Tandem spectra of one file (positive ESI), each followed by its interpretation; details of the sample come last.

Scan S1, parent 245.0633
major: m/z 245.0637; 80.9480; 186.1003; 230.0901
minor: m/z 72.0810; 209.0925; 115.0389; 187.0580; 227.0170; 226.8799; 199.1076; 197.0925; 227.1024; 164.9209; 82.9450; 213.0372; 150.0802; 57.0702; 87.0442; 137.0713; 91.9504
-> Small ions: 115.0389 C5H7O3+. Retention time: 251 s.

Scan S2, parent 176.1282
major: m/z 176.1283 [precursor]; 116.0707 [C5H10NO2+]; 144.1021 [C7H14NO2+]; 144.0657; 84.0445 [C4H6NO+]; 117.0547 [C5H9O3+]
minor: m/z 158.0814; 118.0863 [C5H12NO2+]; 74.0601 [C3H8NO+]; 102.0550 [C4H8NO2+]; 100.0756 [C5H10NO+]; 80.9479; 126.0914 [C7H12NO+]; 130.0864 [C6H12NO2+]; 98.0600 [C5H8NO+]; 85.0285 [C4H5O2+]; 159.0651; 83.0492 [C5H7O+]; 158.1178 [C8H16NO2+]; 99.0440 [C5H7O2+]; 173.0298; 73.0284 [C3H5O2+]; 60.0446 [C2H6NO+]; 159.0494; 86.0600 [C4H8NO+]; 157.9660; 99.0072; 67.0051; 110.1317
-> Likely formula C8H17NO3 ([M+H]+, ion C8H18NO3+). Confidence 0.87. Retention time: 250 s.

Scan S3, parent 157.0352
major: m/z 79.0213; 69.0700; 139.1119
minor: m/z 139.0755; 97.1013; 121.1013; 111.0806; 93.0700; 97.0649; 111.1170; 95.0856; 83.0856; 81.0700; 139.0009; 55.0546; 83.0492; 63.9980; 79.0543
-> Best ion formula, uncertain: C4H13O2S2+. Much of the strong signal is not assigned to this ion. Retention time: 251 s.

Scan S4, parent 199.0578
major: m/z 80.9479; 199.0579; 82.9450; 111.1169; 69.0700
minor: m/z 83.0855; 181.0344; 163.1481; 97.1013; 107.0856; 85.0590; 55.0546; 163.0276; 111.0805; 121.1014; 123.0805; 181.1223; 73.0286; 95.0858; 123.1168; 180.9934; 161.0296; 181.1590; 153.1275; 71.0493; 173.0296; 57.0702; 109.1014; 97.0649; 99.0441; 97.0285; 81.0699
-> Best ion formula, uncertain: C7H12NaO5+. Much of the strong signal is not assigned to this ion. Retention time: 253 s.

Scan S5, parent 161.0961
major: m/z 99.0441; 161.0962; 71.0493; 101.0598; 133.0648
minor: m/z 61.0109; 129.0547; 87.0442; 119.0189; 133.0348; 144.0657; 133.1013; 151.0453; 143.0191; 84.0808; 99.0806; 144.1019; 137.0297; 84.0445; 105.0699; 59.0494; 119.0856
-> Best ion formula, uncertain: C11H13O+. A better scan would help confirm this. Retention time: 255 s.

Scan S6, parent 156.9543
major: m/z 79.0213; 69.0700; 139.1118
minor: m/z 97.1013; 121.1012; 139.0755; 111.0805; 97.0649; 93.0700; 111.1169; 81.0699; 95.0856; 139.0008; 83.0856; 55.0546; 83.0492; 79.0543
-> Unassigned. Retention time: 250 s.

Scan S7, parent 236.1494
major: m/z 236.1497 [precursor]
minor: m/z 138.0551 [C7H8NO2+]; 126.0550 [C6H8NO2+]; 168.0656; 204.0865; 186.0761; 144.0658; 100.1122 [C6H14N+]; 159.0656 [C7H11O4+]; 144.1023 [C7H14NO2+]; 218.1024; 80.9479; 84.0444 [C4H6NO+]; 98.0602 [C5H8NO+]; 59.0371; 218.1993; 82.9449; 87.0440 [C4H7O2+]; 59.0357; 116.0704 [C5H10NO2+]; 158.0813 [C7H12NO3+]; 104.1068 [C5H14NO+]; 96.0444 [C5H6NO+]; 218.0834; 180.1097; 89.0600 [C4H9O2+]; 82.0653 [C5H8N+]; 70.9977; 79.8900; 224.0945; 156.0364; 199.9910; 57.0701
-> Best ion formula, uncertain: C10H22NO5+. The call may need more than this one scan. Confidence 0.59. Retention time: 255 s.
Candidates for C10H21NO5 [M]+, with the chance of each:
  C[N+](C)(C)C(CCOCC(O)CO)C(=O)[O-] (0.29)
  none of these (0.71)

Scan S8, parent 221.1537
major: m/z 203.1130; 221.1520 [precursor]; 193.1591 [C13H21O+]; 161.0961 [C11H13O+]; 137.0960 [C9H13O+]; 175.1484 [C13H19+]; 165.0914 [C10H13O2+]; 159.0653; 121.0647 [C8H9O+]; 111.0805 [C7H11O+]; 79.0212; 153.0911 [C9H13O2+]; 218.1080; 57.0701 [C4H9+]; 203.0527
minor: m/z 107.0856 [C8H11+]; 175.0870; 109.1015 [C8H13+]; 83.0854 [C6H11+]; 133.1013 [C10H13+]; 123.0803 [C8H11O+]; 203.1034; 203.1798; 87.0442 [C4H7O2+]; 153.0543; 184.9795; 97.0283 [C5H5O2+]; 113.8668; 203.1429 [C14H19O+]; 184.2233; 95.0855 [C7H11+]; 163.0457; 123.1172 [C9H15+]; 62.0327; 110.8636; 50.0368
-> Likely formula C14H20O2 ([M+H]+, ion C14H21O2+). Confidence 0.78. Retention time: 253 s.
Candidates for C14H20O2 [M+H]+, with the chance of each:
  2,6-Di-tert-butyl-1,4-benzoquinone, CC(C)(C)C1=CC(=O)C=C(C(C)(C)C)C1=O (0.06)
  3,5-Di-tert-butyl-o-benzoquinone, CC(C)(C)C1=CC(=O)C(=O)C(C(C)(C)C)=C1 (0.06)
  none of these (0.88)

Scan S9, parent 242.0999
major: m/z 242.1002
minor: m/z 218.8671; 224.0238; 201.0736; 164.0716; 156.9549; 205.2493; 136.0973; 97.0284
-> Ion formula C9H17NNaO5+; adduct and structure open. Another ion of the same compound would help confirm this. Retention time: 253 s.

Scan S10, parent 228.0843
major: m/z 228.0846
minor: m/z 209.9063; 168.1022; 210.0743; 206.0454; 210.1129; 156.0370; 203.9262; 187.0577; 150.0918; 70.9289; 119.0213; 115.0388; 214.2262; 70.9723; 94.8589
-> Best ion formula, uncertain: C8H15NNaO5+. The call may need more than this one scan. Retention time: 251 s.

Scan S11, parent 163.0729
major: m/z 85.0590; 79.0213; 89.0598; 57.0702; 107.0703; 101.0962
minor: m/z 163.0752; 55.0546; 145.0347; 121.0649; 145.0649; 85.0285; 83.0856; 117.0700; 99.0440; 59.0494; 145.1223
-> Likely formula C10H10O2 ([M+H]+, ion C10H11O2+). Much of the strong signal is not assigned to this ion. Retention time: 254 s.

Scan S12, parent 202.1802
major: m/z 202.1803 [precursor]
minor: m/z 102.0914 [C5H12NO+]; 62.0603 [C2H8NO+]; 123.1169 [C9H15+]; 128.0706; 142.0865; 146.1176 [C7H16NO2+]; 85.0648 [C5H9O+]; 184.0974; 80.9479; 167.1070; 83.0492; 102.1193; 111.0443
-> [M+H]+ of C11H23NO2, probably 4-Hydroxy-1-(2-hydroxyethyl)-2,2,6,6-tetramethylpiperidine, CC1(C)CC(O)CC(C)(C)N1CCO. Confidence 0.77. Retention time: 252 s.
Candidates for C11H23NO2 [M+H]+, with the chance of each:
  4-Hydroxy-1-(2-hydroxyethyl)-2,2,6,6-tetramethylpiperidine, CC1(C)CC(O)CC(C)(C)N1CCO (0.77)
  1-(2-hydroxyethyl)-2,2,5,6-tetramethylpiperidin-4-ol, CC1C(O)CC(C)(C)N(CCO)C1C (0.04)
  1-(2-hydroxyethyl)-2,2,5,5-tetramethylpiperidin-4-ol, CC1(C)CN(CCO)C(C)(C)CC1O (0.04)
  none of these (0.15)

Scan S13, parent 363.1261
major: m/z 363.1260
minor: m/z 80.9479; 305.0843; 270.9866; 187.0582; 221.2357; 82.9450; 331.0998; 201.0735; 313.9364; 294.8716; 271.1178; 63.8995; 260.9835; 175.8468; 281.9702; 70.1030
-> Likely formula C13H24O10 ([M+Na]+, ion C13H24NaO10+). Retention time: 255 s.

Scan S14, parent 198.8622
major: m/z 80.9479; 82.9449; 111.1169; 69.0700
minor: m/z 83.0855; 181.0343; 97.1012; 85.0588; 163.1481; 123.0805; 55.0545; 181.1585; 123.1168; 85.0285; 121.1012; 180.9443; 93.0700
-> Unassigned. Retention time: 256 s.

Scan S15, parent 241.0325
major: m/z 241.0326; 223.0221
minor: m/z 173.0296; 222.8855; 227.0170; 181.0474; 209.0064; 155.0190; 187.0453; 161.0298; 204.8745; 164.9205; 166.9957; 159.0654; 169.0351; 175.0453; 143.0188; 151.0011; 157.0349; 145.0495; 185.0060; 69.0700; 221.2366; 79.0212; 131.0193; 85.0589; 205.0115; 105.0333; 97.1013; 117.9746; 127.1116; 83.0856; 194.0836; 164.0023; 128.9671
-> Mass differences fit H2O to 223.0221, CH4O to 209.0064. Small ions: 145.0495 C6H9O4+, 105.0333 C7H5O+. Retention time: 251 s.

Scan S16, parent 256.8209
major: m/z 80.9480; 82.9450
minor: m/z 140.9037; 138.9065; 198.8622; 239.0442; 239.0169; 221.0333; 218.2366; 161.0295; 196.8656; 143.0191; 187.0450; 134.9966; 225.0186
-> Likely inorganic or metal-containing ion. Confidence 0.80. Retention time: 251 s.

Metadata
Listed for the study as a whole: Synechococcus, environmental samples
Mass spectrometer: Q Exactive HF
Preparation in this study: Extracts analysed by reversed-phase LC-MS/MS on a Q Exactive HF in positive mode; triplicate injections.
Method: positive mode LC-MS/MS, Q Exactive HF
Dataset: DOM Interlab-LCMS 2021 - Lab24
